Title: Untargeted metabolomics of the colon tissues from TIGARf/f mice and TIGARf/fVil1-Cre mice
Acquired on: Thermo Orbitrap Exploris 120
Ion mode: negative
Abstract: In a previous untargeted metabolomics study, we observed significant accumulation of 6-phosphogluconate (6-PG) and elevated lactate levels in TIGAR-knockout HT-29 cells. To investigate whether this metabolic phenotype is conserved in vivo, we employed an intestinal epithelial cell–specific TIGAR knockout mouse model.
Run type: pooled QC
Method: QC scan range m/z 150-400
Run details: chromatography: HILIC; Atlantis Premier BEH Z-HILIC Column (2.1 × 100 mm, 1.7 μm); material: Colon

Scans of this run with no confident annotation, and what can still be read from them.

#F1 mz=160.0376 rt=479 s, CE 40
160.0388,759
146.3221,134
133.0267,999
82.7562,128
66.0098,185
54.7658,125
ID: C5H2N7-; most likely C5H3N7 as [M-H]-. No structure assigned.
Candidates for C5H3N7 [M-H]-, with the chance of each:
  N#CNc1nc(N)nc(C#N)n1 (in silico): 0.13
  [4-(cyanoamino)-1,3,5-triazin-2-yl]cyanamide, N#CNc1ncnc(NC#N)n1: 0.06
  N#Cc1nnc2ncnn2c1N: 0.04
  N#Cc1nc(-n2cnnc2)n[nH]1 (in silico): 0.03
  not listed: 0.74

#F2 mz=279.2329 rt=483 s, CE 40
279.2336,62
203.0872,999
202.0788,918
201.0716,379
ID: Best ion formula, uncertain: C18H31O2-. Some main peaks are unassigned, so the spectrum may be mixed.

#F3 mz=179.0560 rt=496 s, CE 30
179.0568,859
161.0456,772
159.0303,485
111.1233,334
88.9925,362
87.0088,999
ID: C6H11O6-; most likely C6H12O6 as [M-H]-. No structure assigned.
Candidates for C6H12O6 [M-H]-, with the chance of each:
  myo-Inositol, OC1C(O)C(O)C(O)C(O)C1O: 0.34
  3-deoxy-arabino-hexonic acid, O=C(O)C(O)CC(O)C(O)CO: 0.03
  not listed: 0.63
Annotated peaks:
  179.0568: precursor
  161.0456: C6H9O5- (H2O lost)
  87.0088: C3H3O3- (C3H8O3 lost)

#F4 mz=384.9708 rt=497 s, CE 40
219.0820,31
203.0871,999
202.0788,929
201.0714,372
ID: Ranked ion formulas (unconfirmed): C16H11Cl2O5S- (score 0.20, explains 76%).

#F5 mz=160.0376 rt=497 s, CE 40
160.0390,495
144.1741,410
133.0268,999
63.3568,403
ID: C5H2N7-; most likely C5H3N7 as [M-H]-. No structure assigned. A better scan would help confirm this.
Candidates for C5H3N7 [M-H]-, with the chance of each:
  N#Cc1nc(-n2cnnc2)n[nH]1 (in silico): 0.06
  N#CNc1nc(N)nc(C#N)n1 (in silico): 0.03
  N#Cc1nnc2ncnn2c1N: 0.03
  not listed: 0.88

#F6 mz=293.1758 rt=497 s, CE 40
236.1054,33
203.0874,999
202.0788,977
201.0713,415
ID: Best ion formula, uncertain: C17H25O4-. Some main peaks are unassigned, so the spectrum may be mixed.

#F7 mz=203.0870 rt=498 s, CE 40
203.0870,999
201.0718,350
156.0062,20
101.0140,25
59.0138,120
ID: Best ion formula, uncertain: C16H11-. May be an in-source fragment. The spectrum may be mixed.

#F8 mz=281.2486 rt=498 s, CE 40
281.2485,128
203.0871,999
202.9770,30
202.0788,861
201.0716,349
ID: Ion formula C18H33O2-; adduct and structure open. Some main peaks are unassigned, so the spectrum may be mixed.
